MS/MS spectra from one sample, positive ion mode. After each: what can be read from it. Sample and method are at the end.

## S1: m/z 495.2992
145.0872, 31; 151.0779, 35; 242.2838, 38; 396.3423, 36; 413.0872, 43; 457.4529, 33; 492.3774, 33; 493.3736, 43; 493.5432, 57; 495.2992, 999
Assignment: Ion formula C29H45NaO3P+; adduct and structure open. Another ion of the same compound would help confirm this. tR 502 s.

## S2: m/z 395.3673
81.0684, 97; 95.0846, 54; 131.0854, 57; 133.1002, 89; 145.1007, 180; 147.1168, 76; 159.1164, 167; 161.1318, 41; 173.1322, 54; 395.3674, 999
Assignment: Low-mass fragments fit 161.1318 C12H17+, 145.1007 C11H13+, 133.1002 C10H13+, 95.0846 C7H11+. tR 502 s.

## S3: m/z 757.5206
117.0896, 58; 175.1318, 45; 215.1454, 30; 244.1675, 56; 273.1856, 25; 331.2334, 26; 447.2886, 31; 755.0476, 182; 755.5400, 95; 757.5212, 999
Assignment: Ion formula probably C41H75NO9P+. The selected precursor is its M+1 isotope peak. tR 502 s.

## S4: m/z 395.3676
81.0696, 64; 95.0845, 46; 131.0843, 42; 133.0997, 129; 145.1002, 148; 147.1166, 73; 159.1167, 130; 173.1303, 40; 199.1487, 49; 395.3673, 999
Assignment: Low-mass fragments fit 173.1303 C13H17+, 145.1002 C11H13+, 133.0997 C10H13+, 131.0843 C10H11+, 95.0845 C7H11+, 81.0696 C6H9+. tR 503 s.

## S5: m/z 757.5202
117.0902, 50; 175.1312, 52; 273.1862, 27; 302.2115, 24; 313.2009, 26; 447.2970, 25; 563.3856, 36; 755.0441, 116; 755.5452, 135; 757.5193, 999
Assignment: Ion formula probably C41H75NO9P+. The selected precursor is its M+1 isotope peak. tR 503 s.

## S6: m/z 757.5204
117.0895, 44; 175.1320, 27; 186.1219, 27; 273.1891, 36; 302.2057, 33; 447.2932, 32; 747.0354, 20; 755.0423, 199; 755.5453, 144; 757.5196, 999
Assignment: Ion formula probably C41H75NO9P+. The selected precursor is its M+1 isotope peak. tR 504 s.

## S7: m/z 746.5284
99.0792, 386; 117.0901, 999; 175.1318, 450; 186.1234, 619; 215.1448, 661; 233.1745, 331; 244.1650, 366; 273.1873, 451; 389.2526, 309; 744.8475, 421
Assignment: Low-mass fragments fit 117.0901 C6H13O2+. tR 504 s.

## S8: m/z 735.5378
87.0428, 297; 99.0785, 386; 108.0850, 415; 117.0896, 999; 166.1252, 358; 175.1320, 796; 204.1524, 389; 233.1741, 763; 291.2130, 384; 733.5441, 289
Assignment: Low-mass fragments fit 87.0428 C4H7O2+. tR 504 s.

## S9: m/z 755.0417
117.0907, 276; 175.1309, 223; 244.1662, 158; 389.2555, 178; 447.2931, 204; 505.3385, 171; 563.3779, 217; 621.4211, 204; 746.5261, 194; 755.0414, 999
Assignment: Low-mass fragments fit 117.0907 C6H13O2+. tR 505 s.

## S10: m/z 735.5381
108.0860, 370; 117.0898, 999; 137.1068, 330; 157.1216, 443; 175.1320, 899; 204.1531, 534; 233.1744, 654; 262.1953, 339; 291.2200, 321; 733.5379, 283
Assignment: Low-mass fragments fit 157.1216 C9H17O2+, 137.1068 C8H13N2+. tR 505 s.

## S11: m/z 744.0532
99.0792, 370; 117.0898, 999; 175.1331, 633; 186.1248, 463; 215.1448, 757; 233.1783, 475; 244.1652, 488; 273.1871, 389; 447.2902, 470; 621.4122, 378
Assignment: Unassigned. tR 505 s.

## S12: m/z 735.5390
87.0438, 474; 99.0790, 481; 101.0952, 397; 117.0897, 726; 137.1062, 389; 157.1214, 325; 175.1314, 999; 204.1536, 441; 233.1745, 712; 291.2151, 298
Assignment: Low-mass fragments fit 157.1214 C9H17O2+, 137.1062 C8H13N2+, 101.0952 C6H13O+, 87.0438 C4H7O2+. tR 506 s.

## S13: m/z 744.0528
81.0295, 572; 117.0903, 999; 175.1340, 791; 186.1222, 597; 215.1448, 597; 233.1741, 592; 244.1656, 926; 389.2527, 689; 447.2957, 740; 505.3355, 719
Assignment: Low-mass fragments fit 117.0903 C6H13O2+. tR 506 s.

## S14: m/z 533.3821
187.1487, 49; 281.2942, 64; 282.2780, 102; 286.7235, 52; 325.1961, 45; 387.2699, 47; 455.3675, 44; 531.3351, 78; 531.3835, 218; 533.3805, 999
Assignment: No confident match or formula. tR 509 s.

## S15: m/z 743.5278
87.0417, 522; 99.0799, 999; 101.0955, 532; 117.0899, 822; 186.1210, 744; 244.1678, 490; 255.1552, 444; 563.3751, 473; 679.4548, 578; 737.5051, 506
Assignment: Low-mass fragments fit 101.0955 C6H13O+, 99.0799 C6H11O+. tR 510 s.

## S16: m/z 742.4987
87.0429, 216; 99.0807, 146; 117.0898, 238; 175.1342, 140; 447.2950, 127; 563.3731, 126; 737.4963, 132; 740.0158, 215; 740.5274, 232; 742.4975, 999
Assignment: Low-mass fragments fit 87.0429 C4H7O2+. tR 510 s.

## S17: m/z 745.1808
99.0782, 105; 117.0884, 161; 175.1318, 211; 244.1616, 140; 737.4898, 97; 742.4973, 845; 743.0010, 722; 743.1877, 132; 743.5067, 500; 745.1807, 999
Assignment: No confident match or formula. tR 511 s.

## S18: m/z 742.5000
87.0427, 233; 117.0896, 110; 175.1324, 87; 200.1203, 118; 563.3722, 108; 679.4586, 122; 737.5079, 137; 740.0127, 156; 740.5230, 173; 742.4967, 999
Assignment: Low-mass fragments fit 87.0427 C4H7O2+. tR 511 s.

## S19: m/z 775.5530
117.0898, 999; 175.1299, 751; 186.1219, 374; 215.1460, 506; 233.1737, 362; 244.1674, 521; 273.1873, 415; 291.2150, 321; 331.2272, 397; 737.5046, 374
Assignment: Not annotated. tR 512 s.

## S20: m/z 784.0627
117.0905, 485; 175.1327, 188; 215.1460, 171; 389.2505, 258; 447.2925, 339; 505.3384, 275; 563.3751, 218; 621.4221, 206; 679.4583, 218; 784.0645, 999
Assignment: Low-mass fragments fit 117.0905 C6H13O2+. tR 515 s.

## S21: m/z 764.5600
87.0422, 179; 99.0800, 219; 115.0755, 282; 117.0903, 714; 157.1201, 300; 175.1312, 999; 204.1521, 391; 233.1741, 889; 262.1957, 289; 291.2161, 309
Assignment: A weak lead: PC 36:4, C44H80NO8P, [M+H-H2O]+. This scan alone may not settle the call. tR 515 s.
Fragment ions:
291.2161: C18H29NO2+•
233.1741: C12H25O4+
175.1312: C9H19O3+
157.1201: C9H17O2+
117.0903: C6H13O2+
99.0800: C6H11O+

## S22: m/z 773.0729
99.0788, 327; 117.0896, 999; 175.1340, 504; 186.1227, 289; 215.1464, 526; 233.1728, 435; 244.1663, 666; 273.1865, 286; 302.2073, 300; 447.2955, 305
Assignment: Unknown. tR 515 s.

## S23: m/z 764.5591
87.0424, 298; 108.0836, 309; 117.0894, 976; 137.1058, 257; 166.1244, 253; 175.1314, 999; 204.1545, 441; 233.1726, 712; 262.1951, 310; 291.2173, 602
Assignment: A weak lead: PC 36:4, C44H80NO8P, [M+H-H2O]+. This scan alone may not settle the call. tR 515 s.
Fragment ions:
291.2173: C18H29NO2+•
233.1726: C12H25O4+
175.1314: C9H19O3+
117.0894: C6H13O2+
87.0424: C4H7O2+

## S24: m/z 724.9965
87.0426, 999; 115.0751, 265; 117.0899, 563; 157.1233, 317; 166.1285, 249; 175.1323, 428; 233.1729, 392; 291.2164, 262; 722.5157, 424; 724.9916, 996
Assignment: Low-mass fragments fit 115.0751 C6H11O2+, 87.0426 C4H7O2+. tR 516 s.

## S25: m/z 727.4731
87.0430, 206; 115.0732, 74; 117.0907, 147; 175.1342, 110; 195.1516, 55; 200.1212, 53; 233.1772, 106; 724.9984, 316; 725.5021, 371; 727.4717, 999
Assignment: Low-mass fragments fit 117.0907 C6H13O2+, 87.0430 C4H7O2+. tR 516 s.

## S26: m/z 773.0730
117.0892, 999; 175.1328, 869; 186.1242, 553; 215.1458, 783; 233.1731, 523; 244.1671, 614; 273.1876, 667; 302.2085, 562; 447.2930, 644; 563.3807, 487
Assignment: Unassigned. tR 516 s.

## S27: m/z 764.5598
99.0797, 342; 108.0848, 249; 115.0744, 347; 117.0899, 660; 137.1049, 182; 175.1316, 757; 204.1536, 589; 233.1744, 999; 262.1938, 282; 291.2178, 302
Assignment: Ion formula probably C44H79NO7P+. This scan alone may not settle the call. tR 517 s.

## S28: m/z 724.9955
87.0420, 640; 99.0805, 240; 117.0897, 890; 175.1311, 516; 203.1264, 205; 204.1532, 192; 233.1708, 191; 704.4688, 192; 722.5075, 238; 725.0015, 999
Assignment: Low-mass fragments fit 99.0805 C6H11O+. tR 517 s.

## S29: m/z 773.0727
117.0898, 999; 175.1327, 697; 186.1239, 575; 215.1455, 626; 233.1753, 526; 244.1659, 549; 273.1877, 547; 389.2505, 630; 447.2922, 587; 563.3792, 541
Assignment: Not annotated. tR 517 s.

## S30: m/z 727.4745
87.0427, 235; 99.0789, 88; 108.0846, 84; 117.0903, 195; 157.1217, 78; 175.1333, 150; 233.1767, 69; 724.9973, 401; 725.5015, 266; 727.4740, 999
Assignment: Low-mass fragments fit 157.1217 C9H17O2+, 117.0903 C6H13O2+, 87.0427 C4H7O2+. tR 518 s.

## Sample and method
Organism: Homo sapiens
Mass spectrometer: maXis
Sample: material: feces
Title: Danone fermentation study
Keywords: fecal, fermentation, fermented foods
